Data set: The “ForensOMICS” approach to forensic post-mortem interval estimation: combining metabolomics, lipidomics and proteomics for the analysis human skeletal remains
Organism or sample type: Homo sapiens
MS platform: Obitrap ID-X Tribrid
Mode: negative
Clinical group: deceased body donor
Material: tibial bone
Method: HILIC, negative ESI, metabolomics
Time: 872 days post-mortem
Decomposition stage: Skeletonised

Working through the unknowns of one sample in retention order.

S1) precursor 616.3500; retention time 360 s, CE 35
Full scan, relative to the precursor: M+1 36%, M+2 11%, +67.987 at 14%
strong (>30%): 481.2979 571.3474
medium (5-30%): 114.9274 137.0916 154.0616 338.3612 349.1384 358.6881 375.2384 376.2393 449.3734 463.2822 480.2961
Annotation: Candidate ion formulas, none certain: C34H50NO9- (79% of fragment height).

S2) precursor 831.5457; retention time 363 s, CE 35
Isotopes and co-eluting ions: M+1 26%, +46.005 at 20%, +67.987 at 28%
strong (>30%): 112.9850 [C2H2NaO4-] 234.2463 311.2744 [C23H35-] 386.7211 446.2258 495.6504 703.5360
medium (5-30%): 99.9020 100.8938 197.0410 238.0688 [C9H13NNaO5-]
Annotation: Best ion formula, uncertain: C41H81N2NaO11P-. Another ion of the same compound would help confirm this.

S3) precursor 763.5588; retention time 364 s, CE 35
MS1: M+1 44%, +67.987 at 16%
strong (>30%): 703.5368 [C38H76N2O7P- (C2H4O2 lost)]
medium (5-30%): 168.0423 [C4H11NO4P-] 627.5182 717.5687
weak (<5%): 122.9846 763.5557 [C40H80N2O9P- precursor]
Annotation: Likely the lipid SM 34:1;O3 (C39H79N2O7P, [M+HCOO]-). A better scan would help confirm this.

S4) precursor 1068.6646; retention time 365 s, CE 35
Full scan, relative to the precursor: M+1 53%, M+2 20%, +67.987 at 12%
strong (>30%): 1022.6587 [C52H96NO18- (CH2O2 lost)]
medium (5-30%): 161.0451 [C6H9O5-] 165.0635 165.0759 [C6H13O5-] 221.0650 [C8H13O7-] 240.7954 350.9159 850.0156 971.5672 [C47H87O20- (C6H11N lost)]
weak (<5%): 107.0608 108.0788 115.0224 146.9908 150.1113 150.1184
Annotation: Best ion formula, uncertain: C53H98NO20-. A better scan would help confirm this.

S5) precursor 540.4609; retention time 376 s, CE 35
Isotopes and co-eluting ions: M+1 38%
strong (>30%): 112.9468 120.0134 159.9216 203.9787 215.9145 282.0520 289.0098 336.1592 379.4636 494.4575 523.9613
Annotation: Best ion formula, uncertain: C32H62NO5-. A better scan would help confirm this. Some main peaks are unassigned, so the spectrum may be mixed.

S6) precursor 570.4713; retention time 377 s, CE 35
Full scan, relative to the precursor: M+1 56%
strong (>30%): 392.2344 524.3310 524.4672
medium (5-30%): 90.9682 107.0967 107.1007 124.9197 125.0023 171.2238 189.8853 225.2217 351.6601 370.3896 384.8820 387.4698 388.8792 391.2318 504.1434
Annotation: Best ion formula, uncertain: C33H64NO6-. Some main peaks are unassigned, so the spectrum may be mixed.

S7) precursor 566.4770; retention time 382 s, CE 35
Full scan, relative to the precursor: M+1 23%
strong (>30%): 520.4708 [C33H62NO3- (CH2O2 lost)]
medium (5-30%): 183.0907 193.9909 232.1919 [C12H26NO3-] 288.2406
Annotation: Best ion formula, uncertain: C34H64NO5-.

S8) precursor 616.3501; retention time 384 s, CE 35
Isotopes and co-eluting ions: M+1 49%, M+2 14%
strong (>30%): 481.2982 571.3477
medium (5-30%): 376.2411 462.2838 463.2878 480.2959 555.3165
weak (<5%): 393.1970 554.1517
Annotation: Candidate ion formulas, none certain: C34H50NO9- (94% of fragment height).

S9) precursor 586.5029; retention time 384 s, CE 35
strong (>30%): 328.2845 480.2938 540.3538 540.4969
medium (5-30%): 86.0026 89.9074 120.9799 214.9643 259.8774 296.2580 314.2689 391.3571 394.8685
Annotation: Best ion formula, uncertain: C34H68NO6-. A better scan would help confirm this. Some main peaks are unassigned, so the spectrum may be mixed. The spectrum may be mixed.

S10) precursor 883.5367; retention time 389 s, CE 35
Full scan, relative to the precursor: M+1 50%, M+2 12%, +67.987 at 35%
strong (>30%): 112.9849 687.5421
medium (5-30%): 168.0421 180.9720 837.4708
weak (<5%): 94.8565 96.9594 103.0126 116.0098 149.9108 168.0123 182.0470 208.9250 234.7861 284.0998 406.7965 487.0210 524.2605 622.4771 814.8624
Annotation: Best ion formula, uncertain: C47H80O13P-. A better scan would help confirm this. Some main peaks are unassigned, so the spectrum may be mixed.

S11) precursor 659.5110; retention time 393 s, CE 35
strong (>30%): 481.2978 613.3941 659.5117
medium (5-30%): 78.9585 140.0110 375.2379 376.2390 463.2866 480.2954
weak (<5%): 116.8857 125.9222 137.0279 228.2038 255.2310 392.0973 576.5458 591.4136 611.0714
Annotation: Best ion formula, uncertain: C36H72N2O6P-. Some main peaks are unassigned, so the spectrum may be mixed. The spectrum may be mixed.

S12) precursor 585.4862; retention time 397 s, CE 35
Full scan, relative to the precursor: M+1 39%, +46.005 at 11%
strong (>30%): 279.2317 [C18H31O2-] 281.2466 [C18H33O2-] 299.2570 [C18H35O3-] 303.2321 [C20H31O2-] 585.4844 [C38H65O4- precursor]
medium (5-30%): 78.9800 84.0068 84.8952 107.1089 139.0069 166.0217 200.8372 215.0922 292.0465 305.2472 [C20H33O2-] 318.7245 477.7110
Annotation: [M-H]- of C38H66O4; a weak lead is CCCCCC=CCC=CCC=CCC=CCCCC(=O)OC(CCCCC)CCCCCCCCCCCC(=O)O or something close to it.
Possible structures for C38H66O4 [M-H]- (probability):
- 12-hydroxy stearic acid-C20:4, CCCCCC=CCC=CCC=CCC=CCCCC(=O)OC(CCCCCC)CCCCCCCCCCC(=O)O, p=0.17
- CCCCCC=CCC=CCC=CCC=CCCCC(=O)OC(CCCCCCCCCCC)CCCCCC(=O)O, p=0.15
- CCCCCC=CCC=CCC=CCC=CCCCC(=O)OC(CCCC)CCCCCCCCCCCCC(=O)O, p=0.11
- 10-[(Z)-octadec-9-enoyl]oxyicosa-11,14,17-trienoic acid, CCC=CCC=CCC=CC(CCCCCCCCC(=O)O)OC(=O)CCCCCCCC=CCCCCCCCC, p=0.09
- CCCCCC=CCC=CCC=CCC=CCCCC(=O)OC(CCCCC)CCCCCCCCCCCC(=O)O, p=0.08
- something else, p=0.40

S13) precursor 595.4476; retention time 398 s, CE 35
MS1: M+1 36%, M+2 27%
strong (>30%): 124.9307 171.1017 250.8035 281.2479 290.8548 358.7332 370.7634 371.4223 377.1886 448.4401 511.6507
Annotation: Ion formula C36H64ClO4-; adduct and structure open. Another ion of the same compound would help confirm this. Some main peaks are unassigned, so the spectrum may be mixed.

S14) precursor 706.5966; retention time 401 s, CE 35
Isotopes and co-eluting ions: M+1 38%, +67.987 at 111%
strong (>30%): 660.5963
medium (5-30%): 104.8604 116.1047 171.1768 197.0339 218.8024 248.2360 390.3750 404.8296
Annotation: Candidate ion formulas, none certain: C43H80NO6- (55% of fragment height).

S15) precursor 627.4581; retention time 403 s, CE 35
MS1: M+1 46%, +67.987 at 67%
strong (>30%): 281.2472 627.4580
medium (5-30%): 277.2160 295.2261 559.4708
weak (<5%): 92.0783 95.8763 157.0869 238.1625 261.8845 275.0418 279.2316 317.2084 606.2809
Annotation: Best ion formula, uncertain: C37H64NaO6-. Another ion of the same compound would help confirm this.
